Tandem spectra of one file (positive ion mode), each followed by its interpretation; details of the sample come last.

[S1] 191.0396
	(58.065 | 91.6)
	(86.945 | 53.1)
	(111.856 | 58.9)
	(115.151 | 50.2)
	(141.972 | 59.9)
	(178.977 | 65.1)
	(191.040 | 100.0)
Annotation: Likely inorganic or metal-containing ion. (p = 0.65). Retention 10.3 min. CE 35.

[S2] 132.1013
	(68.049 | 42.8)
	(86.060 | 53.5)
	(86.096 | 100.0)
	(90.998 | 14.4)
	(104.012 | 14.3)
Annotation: Likely formula C6H13NO2 ([M+H]+, ion C6H14NO2+). Class: Carboxylic acids and derivatives. (p = 0.89) The spectrum may be mixed. Retention 10.3 min. CE 35.

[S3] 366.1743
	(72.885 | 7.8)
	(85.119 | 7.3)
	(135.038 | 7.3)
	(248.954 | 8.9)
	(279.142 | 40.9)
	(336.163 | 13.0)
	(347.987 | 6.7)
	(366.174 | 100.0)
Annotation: Tentative formulas, best first: C15H28NO9+ 0.54. Losses from the precursor: CH2O to 336.163. Retention 10.4 min. CE 35.

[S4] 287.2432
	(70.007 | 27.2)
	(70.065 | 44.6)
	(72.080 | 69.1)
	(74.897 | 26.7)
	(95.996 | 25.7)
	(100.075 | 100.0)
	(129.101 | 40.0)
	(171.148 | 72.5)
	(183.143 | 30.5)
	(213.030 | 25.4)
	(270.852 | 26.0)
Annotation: Best ion formula, uncertain: C14H31N4O2+. (p = 0.51) The spectrum may be mixed. Retention 10.4 min. CE 35.
Chance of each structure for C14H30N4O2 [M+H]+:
N1,N12-Diacetylspermine, CC(=O)NCCCNCCCCNCCCNC(C)=O: 0.42
other: 0.58

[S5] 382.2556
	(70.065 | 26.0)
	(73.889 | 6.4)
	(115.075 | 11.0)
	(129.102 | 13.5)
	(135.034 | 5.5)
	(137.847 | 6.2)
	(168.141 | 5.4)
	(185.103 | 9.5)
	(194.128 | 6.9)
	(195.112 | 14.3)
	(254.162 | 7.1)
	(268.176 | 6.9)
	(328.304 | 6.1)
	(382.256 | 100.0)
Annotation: Not annotated. Retention 10.4 min. CE 35.

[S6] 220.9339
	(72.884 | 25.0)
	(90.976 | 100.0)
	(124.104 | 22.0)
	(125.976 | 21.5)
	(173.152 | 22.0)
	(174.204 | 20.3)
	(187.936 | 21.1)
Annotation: Likely inorganic or metal-containing ion. (p = 0.65). Retention 10.4 min. CE 35.

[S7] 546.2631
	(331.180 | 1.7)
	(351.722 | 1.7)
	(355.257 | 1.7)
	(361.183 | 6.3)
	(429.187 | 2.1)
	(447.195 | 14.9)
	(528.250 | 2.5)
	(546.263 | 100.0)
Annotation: Not annotated. Retention 10.4 min. CE 35.

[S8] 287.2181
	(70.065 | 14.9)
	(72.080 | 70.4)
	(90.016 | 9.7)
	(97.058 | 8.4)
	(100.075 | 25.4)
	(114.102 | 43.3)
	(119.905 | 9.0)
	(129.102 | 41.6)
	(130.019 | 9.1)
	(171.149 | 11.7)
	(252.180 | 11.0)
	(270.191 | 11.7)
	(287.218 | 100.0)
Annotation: Likely formula C12H26N6O2 ([M+H]+, ion C12H27N6O2+). Class: Carboxylic acids and derivatives. (p = 0.84). Retention 10.4 min. CE 35.
Chance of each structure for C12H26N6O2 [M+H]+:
CC(C)C(NC(=O)CN)C(=O)NCCCCN=C(N)N (in silico): 0.19
other: 0.81

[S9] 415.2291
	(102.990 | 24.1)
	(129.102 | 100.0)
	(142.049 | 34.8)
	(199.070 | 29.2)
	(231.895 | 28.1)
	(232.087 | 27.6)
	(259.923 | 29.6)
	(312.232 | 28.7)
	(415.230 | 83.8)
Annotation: Not annotated. Retention 10.4 min. CE 35.

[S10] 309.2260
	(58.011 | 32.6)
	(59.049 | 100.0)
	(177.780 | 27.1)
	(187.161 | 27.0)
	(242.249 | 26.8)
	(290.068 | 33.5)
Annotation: Best ion formula, uncertain: C15H33O6+. This scan alone may not settle the call. Much of the strong signal is not assigned to this ion. Retention 10.4 min. CE 35.

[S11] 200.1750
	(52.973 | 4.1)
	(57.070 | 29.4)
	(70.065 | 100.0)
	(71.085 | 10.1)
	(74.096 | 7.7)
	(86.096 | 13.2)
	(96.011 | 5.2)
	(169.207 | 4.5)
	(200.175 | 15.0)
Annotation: Likely formula C10H21N3O ([M+H]+, ion C10H22N3O+). Class: Carboxylic acids and derivatives. (p = 0.89) The spectrum may be mixed. Retention 10.4 min. CE 35.
Chance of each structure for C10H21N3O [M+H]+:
N-(5-aminopentyl)pyrrolidine-2-carboxamide, NCCCCCNC(=O)C1CCCN1 (in silico): 0.20
other: 0.80

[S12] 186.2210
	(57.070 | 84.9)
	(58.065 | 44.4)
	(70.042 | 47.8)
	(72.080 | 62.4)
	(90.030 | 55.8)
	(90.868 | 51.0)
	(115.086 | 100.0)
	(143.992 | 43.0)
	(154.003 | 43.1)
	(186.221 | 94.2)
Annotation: Composition C12H28N+; not identified further. Much of the strong signal is not assigned to this ion. Retention 10.5 min. CE 35.

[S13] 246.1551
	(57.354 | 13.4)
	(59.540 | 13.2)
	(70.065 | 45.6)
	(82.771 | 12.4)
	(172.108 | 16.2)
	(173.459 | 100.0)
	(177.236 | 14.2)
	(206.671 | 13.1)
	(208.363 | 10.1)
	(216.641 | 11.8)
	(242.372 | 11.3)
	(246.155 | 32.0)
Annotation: Composition C9H20N5O3+; not identified further. This scan alone may not settle the call. Much of the strong signal is not assigned to this ion. Retention 10.6 min. CE 35.

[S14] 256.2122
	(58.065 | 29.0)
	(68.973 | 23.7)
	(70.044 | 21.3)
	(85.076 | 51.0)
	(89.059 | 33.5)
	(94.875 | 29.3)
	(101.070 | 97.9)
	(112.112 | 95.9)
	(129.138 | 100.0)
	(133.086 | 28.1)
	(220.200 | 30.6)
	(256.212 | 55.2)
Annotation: Not annotated. Retention 10.6 min. CE 35.

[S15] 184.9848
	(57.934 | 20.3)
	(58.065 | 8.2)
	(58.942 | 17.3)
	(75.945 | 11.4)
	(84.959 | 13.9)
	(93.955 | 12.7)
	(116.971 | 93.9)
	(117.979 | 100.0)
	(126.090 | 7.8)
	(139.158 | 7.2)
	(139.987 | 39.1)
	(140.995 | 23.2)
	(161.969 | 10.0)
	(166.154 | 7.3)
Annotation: Likely inorganic or metal-containing ion. (p = 0.80). Retention 10.6 min. CE 35.

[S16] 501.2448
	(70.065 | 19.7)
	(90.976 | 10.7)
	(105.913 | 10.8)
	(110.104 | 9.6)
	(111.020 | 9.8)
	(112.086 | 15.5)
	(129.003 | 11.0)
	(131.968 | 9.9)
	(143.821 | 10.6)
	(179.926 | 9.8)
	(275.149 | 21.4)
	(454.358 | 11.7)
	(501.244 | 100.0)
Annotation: [M+H]+ of C24H32N6O6; a weak lead is Arg-Tyr-Tyr, NC(N)=NCCCC(N)C(=O)NC(Cc1ccc(O)cc1)C(=O)NC(Cc1ccc(O)cc1)C(=O)O or something close to it. Class: Polypeptides. This scan alone may not settle the call. (p = 0.66). Retention 10.6 min. CE 35.
Chance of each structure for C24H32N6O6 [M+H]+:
Arg-Tyr-Tyr, NC(N)=NCCCC(N)C(=O)NC(Cc1ccc(O)cc1)C(=O)NC(Cc1ccc(O)cc1)C(=O)O: 0.66
Tyr-Arg-Tyr, NC(N)=NCCCC(NC(=O)C(N)Cc1ccc(O)cc1)C(=O)NC(Cc1ccc(O)cc1)C(=O)O: 0.05
other: 0.29

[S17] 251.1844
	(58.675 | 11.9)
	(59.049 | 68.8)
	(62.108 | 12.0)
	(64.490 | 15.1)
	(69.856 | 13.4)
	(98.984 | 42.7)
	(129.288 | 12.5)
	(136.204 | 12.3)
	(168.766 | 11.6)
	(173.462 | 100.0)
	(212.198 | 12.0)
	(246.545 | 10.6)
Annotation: Best ion formula, uncertain: C12H27O5+. Much of the strong signal is not assigned to this ion. The spectrum may be mixed. Retention 10.6 min. CE 35.

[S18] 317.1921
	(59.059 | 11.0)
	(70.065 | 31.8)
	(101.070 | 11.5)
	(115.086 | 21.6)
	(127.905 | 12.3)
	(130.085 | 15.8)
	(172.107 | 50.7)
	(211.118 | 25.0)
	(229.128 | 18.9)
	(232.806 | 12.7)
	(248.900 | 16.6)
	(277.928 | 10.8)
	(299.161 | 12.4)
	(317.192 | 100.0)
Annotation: Likely formula C12H24N6O4 ([M+H]+, ion C12H25N6O4+). This scan alone may not settle the call. (p = 0.74). Retention 10.6 min. CE 35.

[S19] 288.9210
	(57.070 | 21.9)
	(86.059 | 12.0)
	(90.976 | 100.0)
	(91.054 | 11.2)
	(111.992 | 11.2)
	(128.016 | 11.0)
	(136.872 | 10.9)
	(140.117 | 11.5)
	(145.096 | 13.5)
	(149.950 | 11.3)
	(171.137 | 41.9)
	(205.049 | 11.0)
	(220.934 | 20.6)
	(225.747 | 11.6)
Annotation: Unassigned. Retention 10.6 min. CE 35.

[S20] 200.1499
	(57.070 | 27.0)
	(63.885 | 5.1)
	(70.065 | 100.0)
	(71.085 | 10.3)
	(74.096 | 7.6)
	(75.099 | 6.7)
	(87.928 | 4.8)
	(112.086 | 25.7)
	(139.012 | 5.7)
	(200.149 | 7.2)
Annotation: No confident match or formula. The spectrum may be mixed. Retention 10.6 min. CE 35.

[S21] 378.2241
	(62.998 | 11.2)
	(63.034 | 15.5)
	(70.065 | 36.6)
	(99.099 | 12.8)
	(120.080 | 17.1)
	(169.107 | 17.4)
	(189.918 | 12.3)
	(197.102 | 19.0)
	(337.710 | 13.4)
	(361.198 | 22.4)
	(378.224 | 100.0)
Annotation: Likely formula C17H27N7O3 ([M+H]+, ion C17H28N7O3+). This scan alone may not settle the call. (p = 0.89). Retention 10.6 min. CE 35.
Chance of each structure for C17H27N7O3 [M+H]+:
N=C(N)NCCCC(N)C(=O)NCC(=O)NC(Cc1ccccc1)C(N)=O (in silico): 0.11
other: 0.89

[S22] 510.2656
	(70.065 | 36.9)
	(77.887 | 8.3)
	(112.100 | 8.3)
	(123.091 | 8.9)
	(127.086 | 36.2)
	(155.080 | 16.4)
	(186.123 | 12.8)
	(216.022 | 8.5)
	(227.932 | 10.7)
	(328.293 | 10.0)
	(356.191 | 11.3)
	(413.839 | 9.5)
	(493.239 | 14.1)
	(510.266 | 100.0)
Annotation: Losses from the precursor: NH3 to 493.239. Retention 10.6 min. CE 35.

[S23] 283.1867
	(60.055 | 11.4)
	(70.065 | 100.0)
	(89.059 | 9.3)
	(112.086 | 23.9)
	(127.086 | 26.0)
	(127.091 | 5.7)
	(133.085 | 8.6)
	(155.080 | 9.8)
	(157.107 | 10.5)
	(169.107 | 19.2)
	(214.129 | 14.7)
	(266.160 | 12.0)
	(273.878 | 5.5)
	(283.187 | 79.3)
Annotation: Likely formula C12H22N6O2 ([M+H]+, ion C12H23N6O2+). Class: Carboxylic acids and derivatives. (p = 0.84). Retention 10.7 min. CE 35.

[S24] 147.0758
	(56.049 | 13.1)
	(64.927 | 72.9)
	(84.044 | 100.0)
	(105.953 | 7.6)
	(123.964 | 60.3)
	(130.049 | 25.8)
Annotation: [M+H]+ of C5H10N2O3, probably Glutamine, NC(=O)CCC(N)C(=O)O. Class: Carboxylic acids and derivatives. (p = 0.81) The spectrum may be mixed. Retention 10.7 min. CE 35.
Chance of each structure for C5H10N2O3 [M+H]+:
Glutamine, NC(=O)CCC(N)C(=O)O: 0.81
other: 0.19

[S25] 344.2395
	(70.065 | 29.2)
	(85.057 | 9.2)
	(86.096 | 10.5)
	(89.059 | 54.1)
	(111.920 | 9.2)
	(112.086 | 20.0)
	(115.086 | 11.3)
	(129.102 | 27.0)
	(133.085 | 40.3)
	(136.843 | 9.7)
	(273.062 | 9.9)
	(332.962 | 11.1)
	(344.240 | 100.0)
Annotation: Not annotated. The spectrum may be mixed. Retention 10.7 min. CE 35.

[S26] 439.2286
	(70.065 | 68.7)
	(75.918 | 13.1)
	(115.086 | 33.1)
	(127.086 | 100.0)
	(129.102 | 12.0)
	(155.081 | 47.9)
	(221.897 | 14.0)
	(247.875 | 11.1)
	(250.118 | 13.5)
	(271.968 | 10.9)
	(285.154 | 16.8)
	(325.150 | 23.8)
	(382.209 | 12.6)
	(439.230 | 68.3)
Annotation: Unknown. Retention 10.7 min. CE 35.

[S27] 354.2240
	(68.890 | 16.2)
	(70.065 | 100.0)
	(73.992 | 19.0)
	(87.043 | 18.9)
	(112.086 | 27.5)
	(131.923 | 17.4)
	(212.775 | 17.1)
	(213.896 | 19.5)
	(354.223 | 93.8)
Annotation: No annotation. Retention 10.7 min. CE 35.

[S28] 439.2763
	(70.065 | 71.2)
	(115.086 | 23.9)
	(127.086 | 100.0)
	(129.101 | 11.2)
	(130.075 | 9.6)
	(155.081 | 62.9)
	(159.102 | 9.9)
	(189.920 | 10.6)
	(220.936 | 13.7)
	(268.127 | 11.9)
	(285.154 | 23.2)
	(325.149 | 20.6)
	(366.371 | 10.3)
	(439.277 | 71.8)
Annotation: Unknown. The spectrum may be mixed. Retention 10.7 min. CE 35.

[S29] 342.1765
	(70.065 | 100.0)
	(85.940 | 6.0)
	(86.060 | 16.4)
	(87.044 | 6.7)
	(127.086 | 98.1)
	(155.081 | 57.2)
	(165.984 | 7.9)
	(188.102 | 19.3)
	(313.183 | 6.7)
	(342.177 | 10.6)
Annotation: No confident match or formula. Retention 10.7 min. CE 35.

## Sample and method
Sample origin: Homo sapiens
Mass spectrometer: Obitrap ID-X Tribrid
Decomposition stage: Fresh
Material: tibial bone
Clinical group: deceased body donor
Method: HILIC, positive ESI, metabolomics
Time: 2-10 days (fresh, pre-placement)
Project: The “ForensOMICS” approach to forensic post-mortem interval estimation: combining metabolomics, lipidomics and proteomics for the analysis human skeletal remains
